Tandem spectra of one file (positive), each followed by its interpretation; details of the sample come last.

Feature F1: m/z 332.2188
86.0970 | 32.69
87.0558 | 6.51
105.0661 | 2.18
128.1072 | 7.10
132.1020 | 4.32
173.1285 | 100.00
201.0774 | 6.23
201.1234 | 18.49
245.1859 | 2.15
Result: [M+H]+ of C15H29N3O5; a weak lead is Ser-Ile-Leu, CCC(C)C(NC(=O)C(N)CO)C(=O)NC(CC(C)C)C(=O)O or something close to it. Class: Carboxylic acids and derivatives. (p = 0.51). Eluted at 3.6 min.
Chance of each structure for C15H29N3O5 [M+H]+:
- Ser-Ile-Ile, CCC(C)C(NC(=O)C(NC(=O)C(N)CO)C(C)CC)C(=O)O (16%)
- Ser-Ile-Leu, CCC(C)C(NC(=O)C(N)CO)C(=O)NC(CC(C)C)C(=O)O (10%)
- Ser-Leu-Leu, CC(C)CC(NC(=O)C(CC(C)C)NC(=O)C(N)CO)C(=O)O (4%)
- Ser-Leu-Ile, CCC(C)C(NC(=O)C(CC(C)C)NC(=O)C(N)CO)C(=O)O (4%)
- other (66%)
Peak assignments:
- 86.0970 C5H12N+
- 87.0558 C3H7N2O+
- 128.1072 C7H14NO+
- 132.1020 C6H14NO2+
- 173.1285 C8H17N2O2+
- 201.1234 C9H17N2O3+

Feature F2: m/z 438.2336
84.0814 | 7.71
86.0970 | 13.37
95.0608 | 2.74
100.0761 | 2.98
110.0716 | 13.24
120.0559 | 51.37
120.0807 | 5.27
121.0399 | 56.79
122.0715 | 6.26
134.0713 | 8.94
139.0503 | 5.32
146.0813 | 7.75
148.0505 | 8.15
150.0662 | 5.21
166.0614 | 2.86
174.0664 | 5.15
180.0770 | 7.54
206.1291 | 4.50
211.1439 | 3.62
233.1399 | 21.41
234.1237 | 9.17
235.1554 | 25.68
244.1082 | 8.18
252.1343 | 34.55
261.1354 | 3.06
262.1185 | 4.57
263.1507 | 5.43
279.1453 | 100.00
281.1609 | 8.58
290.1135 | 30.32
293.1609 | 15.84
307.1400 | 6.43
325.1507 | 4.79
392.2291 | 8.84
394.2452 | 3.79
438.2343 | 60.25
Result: Likely formula C20H31N5O6 ([M+H]+, ion C20H32N5O6+). (p = 0.80). Eluted at 3.6 min.
Peak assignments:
- 84.0814 C5H10N+
- 86.0970 C5H12N+
- 110.0716 C5H8N3+
- 120.0559 C6H6N3+
- 120.0807 C8H10N+
- 121.0399 C6H5N2O+
- 122.0715 C6H8N3+
- 134.0713 C7H8N3+
- 139.0503 C6H7N2O2+
- 146.0813 C6H12NO3+
- 148.0505 C7H6N3O+
- 150.0662 C7H8N3O+
- 174.0664 C9H8N3O+
- 180.0770 C8H10N3O2+
- 206.1291 C11H16N3O+
- 234.1237 C12H16N3O2+
- 235.1554 C12H19N4O+
- 244.1082 C13H14N3O2+
- 252.1343 C12H18N3O3+
- 262.1185 C13H16N3O3+
- 279.1453 C13H19N4O3+
- 281.1609 C13H21N4O3+
- 290.1135 C14H16N3O4+
- 293.1609 C14H21N4O3+
- 307.1400 C14H19N4O4+
- 325.1507 C14H21N4O5+
- 392.2291 C19H30N5O4+ (CH2O2 lost)
- 438.2343 precursor

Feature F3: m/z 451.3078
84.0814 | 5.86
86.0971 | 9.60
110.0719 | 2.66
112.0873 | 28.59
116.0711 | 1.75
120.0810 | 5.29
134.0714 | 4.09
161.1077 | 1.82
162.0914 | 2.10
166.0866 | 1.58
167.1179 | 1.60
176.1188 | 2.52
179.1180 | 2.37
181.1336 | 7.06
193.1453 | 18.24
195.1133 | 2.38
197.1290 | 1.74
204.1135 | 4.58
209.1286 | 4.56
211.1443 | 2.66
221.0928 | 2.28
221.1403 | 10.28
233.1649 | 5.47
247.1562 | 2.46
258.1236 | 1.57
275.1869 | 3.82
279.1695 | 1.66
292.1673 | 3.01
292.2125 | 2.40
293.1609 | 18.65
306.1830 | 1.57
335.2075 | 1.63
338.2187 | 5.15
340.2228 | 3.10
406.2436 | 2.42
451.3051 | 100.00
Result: Small ions: 161.1077 C10H13N2+, 120.0810 C8H10N+, 116.0711 C5H10NO2+, 86.0971 C5H12N+, 84.0814 C5H10N+. Eluted at 3.6 min.

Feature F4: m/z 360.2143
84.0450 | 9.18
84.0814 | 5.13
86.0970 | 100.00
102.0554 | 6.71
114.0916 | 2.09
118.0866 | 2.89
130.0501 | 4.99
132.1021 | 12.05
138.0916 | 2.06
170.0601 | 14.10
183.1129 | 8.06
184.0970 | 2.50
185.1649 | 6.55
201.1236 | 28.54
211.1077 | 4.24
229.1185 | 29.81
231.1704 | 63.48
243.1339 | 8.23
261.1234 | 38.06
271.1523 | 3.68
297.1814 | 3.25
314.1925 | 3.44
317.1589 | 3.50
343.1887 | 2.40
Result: Neutral losses: C5H7NO3 to 231.1704. Candidate ion formulas, none certain: C16H30N3O6+ 0.84. The first would be C16H29N3O6 as [M+H]+. Assuming C16H30N3O6+: fragments: 261.1234 C14H17N2O3+, 243.1339 C11H19N2O4+, 231.1704 C11H23N2O3+, 229.1185 C10H17N2O4+, 211.1077 C10H15N2O3+, 201.1236 C9H17N2O3+, 185.1649 C10H21N2O+, 183.1129 C9H15N2O2+, 170.0601 C11H8NO+, 132.1021 C6H14NO2+, 130.0501 C5H8NO3+, 102.0554 C4H8NO2+, 86.0970 C5H12N+, 84.0814 C5H10N+, 84.0450 C4H6NO+. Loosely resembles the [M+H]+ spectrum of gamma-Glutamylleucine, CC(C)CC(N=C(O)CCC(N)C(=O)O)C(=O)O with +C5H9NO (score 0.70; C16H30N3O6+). Eluted at 3.6 min.

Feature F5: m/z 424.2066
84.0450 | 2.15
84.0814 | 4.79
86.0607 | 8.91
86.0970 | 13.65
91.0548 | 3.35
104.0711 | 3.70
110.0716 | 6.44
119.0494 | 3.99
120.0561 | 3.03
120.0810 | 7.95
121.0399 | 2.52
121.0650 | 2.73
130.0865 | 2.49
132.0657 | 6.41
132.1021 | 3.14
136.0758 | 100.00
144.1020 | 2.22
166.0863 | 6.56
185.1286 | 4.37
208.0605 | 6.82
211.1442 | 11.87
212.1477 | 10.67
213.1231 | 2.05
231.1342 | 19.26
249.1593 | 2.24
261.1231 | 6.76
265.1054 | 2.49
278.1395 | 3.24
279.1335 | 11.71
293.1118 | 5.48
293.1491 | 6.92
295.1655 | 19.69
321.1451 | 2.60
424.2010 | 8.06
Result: Small ions: 132.0657 C5H10NO3+, 120.0810 C8H10N+, 86.0970 C5H12N+, 86.0607 C4H8NO+. Candidate ion formulas, none certain: C20H30N3O7+ 0.28. Eluted at 3.5 min.

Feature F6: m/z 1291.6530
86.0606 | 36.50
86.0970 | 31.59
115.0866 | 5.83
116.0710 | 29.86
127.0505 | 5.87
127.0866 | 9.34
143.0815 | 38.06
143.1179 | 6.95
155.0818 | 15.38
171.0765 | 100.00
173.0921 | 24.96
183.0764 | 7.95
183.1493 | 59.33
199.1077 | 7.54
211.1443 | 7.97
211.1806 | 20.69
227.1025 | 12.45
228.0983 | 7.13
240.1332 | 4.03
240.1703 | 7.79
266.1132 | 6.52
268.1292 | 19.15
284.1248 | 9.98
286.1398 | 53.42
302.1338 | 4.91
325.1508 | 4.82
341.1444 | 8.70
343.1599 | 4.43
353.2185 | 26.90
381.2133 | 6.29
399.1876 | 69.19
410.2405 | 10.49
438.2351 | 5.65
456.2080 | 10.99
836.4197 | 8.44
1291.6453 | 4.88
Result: Small ions: 173.0921 C7H13N2O3+, 171.0765 C7H11N2O3+, 155.0818 C7H11N2O2+, 143.0815 C6H11N2O2+, 127.0505 C5H7N2O2+, 116.0710 C5H10NO2+, 115.0866 C5H11N2O+, 86.0970 C5H12N+, 86.0606 C4H8NO+. Eluted at 3.6 min.

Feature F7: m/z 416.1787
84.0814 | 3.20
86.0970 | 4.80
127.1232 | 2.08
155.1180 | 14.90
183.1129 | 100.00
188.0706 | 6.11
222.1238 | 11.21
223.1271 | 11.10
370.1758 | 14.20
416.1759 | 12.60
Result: Candidate ion formulas, none certain: C19H27N3NaO6+ 0.10. Eluted at 3.5 min.

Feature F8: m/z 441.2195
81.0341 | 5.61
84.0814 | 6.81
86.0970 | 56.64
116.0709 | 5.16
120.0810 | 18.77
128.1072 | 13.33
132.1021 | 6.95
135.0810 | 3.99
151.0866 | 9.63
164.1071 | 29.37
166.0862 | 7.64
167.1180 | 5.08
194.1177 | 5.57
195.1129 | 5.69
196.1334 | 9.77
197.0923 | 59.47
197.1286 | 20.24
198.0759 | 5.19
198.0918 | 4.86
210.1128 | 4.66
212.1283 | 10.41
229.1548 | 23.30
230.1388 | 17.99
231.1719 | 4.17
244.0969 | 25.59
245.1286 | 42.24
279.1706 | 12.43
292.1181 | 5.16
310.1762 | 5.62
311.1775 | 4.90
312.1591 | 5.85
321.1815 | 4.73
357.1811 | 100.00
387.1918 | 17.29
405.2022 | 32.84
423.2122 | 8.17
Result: Small ions: 132.1021 C6H14NO2+, 128.1072 C7H14NO+, 120.0810 C8H10N+, 116.0709 C5H10NO2+, 86.0970 C5H12N+, 84.0814 C5H10N+, 81.0341 C5H5O+. Eluted at 3.6 min.

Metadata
Organism: Alteromonas
Mass spectrometer: Q Exactive
Extract: PPL SPE, not acidified
Medium: iron-supplemented medium
Genotype: wild type
Title: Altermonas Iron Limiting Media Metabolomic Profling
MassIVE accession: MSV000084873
